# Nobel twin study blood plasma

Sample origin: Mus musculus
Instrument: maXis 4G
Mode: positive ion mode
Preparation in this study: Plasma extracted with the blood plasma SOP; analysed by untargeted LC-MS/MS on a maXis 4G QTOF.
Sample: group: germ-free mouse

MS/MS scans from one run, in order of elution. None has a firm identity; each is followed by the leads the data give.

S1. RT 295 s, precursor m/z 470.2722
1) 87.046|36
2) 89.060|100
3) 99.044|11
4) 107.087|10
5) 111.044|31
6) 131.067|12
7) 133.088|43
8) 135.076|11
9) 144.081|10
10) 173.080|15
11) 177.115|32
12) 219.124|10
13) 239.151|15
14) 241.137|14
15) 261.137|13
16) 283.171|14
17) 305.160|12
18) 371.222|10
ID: No confident match or formula.

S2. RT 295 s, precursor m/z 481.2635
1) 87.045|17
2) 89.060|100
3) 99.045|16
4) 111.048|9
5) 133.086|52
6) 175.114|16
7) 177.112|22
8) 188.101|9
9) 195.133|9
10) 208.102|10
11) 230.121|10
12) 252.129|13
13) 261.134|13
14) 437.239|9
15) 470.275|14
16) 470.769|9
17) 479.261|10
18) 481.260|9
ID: Likely decaethylene glycol, OCCOCCOCCOCCOCCOCCOCCOCCOCCOCCO (C20H42O11, [M+Na]+). A better scan would help confirm this.
Assigned peaks: m/z 481.260 C20H42NaO11+ precursor; m/z 177.112 C8H17O4+; m/z 133.086 C6H13O3+; m/z 99.045 C5H7O2+; m/z 89.060 C4H9O2+; m/z 87.045 C4H7O2+
Candidates for C20H42O11 [M+Na]+, with the chance of each: decaethylene glycol, OCCOCCOCCOCCOCCOCCOCCOCCOCCOCCO: 0.75; not listed: 0.25

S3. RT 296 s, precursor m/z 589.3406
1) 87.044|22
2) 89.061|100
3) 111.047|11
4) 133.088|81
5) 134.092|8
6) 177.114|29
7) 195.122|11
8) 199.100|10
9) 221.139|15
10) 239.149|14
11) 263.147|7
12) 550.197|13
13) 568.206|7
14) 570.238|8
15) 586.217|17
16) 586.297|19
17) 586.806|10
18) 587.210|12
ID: Best ion formula, uncertain: C26H53O14+. A better scan would help confirm this.
Assigned peaks: m/z 221.139 C10H21O5+; m/z 177.114 C8H17O4+; m/z 133.088 C6H13O3+; m/z 89.061 C4H9O2+; m/z 87.044 C4H7O2+

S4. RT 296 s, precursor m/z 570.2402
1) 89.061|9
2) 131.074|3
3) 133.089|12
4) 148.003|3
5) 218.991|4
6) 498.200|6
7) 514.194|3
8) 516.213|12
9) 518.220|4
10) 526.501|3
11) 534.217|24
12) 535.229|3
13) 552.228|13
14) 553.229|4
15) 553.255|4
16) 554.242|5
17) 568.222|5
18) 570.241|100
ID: Precursor loses 3 H2O to 516.213.

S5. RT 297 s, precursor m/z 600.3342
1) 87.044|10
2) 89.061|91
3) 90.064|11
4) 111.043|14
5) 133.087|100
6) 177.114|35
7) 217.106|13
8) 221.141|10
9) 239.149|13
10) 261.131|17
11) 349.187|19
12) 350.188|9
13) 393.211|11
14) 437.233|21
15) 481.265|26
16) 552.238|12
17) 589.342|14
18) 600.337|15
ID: Unassigned.

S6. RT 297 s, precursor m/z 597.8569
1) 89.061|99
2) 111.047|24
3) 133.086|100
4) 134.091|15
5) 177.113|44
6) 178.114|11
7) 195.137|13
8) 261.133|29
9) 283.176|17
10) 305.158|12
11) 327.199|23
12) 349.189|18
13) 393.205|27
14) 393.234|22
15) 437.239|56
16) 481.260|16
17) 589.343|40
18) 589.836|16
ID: Not annotated.

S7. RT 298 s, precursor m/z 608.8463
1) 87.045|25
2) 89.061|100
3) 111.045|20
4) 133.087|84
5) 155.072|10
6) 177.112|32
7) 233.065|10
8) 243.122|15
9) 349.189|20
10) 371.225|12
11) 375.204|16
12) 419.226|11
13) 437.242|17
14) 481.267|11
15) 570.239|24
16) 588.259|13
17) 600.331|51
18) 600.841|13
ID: No confident match or formula.

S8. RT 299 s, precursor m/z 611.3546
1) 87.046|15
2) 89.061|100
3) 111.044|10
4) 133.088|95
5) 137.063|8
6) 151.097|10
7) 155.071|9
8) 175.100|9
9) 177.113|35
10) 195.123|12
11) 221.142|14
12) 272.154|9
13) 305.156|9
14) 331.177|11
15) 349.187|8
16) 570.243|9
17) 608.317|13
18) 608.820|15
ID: Best ion formula, uncertain: C34H52NaO8+. A better scan would help confirm this.
Assigned peaks: m/z 331.177 C16H27O7+; m/z 305.156 C21H21O2+; m/z 195.123 C8H19O5+; m/z 155.071 C8H11O3+; m/z 151.097 C6H15O4+; m/z 111.044 C6H7O2+
